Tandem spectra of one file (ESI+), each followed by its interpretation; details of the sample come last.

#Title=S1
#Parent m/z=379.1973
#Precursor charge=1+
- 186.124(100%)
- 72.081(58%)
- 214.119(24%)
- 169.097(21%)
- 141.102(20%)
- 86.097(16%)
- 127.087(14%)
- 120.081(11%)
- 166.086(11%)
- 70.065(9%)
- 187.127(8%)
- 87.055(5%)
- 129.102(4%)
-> Tentatively Asn-Val-Phe, CC(C)C(NC(=O)C(N)CC(N)=O)C(=O)NC(Cc1ccccc1)C(=O)O or a related isomer (C18H26N4O5, [M+H]+). Likely class: Polypeptides. Estimated probability 0.68. RT = 2.1 min.
Annotated peaks: 70.065: C4H8N+; 72.081: C4H10N+; 86.097: C5H12N+; 87.055: C3H7N2O+; 120.081: C8H10N+; 127.087: C6H11N2O+; 129.102: C6H13N2O+; 141.102: C7H13N2O+; 166.086: C9H12NO2+; 169.097: C8H13N2O2+; 186.124: C8H16N3O2+; 214.119: C9H16N3O3+
Ranked candidates for C18H26N4O5 [M+H]+: 68% Asn-Val-Phe, CC(C)C(NC(=O)C(N)CC(N)=O)C(=O)NC(Cc1ccccc1)C(=O)O; 32% none of these

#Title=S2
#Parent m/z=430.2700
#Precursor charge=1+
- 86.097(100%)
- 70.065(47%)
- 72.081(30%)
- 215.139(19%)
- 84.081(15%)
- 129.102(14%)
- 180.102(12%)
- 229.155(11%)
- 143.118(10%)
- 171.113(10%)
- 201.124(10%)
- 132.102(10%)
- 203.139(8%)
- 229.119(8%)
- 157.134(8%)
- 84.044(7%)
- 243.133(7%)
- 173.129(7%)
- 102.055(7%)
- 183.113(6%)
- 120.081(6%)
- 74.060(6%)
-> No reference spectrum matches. Ranked ion formulas (unconfirmed): C24H36N3O4+ 0.19. Low-mass fragments fit 120.081 C8H10N+, 102.055 C4H8NO2+, 86.097 C5H12N+, 84.081 C5H10N+, 84.044 C4H6NO+, 74.060 C3H8NO+, 72.081 C4H10N+, 70.065 C4H8N+. RT = 2.1 min

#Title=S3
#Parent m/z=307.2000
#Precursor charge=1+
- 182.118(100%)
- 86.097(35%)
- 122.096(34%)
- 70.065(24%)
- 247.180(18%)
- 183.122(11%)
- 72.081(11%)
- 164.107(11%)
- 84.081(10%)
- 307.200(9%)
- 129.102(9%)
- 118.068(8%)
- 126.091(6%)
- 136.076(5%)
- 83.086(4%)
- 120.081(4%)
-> Ion formula probably C17H27N2O3+. A better scan would help confirm this. Estimated probability 0.72. RT = 2.1 min.
Annotated peaks: 70.065: C4H8N+; 72.081: C4H10N+; 83.086: C6H11+; 84.081: C5H10N+; 86.097: C5H12N+; 120.081: C8H10N+; 122.096: C8H12N+; 126.091: C7H12NO+; 129.102: C6H13N2O+; 136.076: C8H10NO+; 164.107: C10H14NO+; 182.118: C10H16NO2+; 247.180: C15H23N2O+ (loss of C2H4O2); 307.200: C17H27N2O3+ (precursor)

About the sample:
Organism: Rattus norvegicus
Mass spectrometer: Q Exactive
Study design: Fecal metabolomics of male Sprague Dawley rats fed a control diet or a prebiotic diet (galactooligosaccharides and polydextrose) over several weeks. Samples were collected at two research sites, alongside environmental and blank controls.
Run details: material: feces
Data set: ONR RatStudy
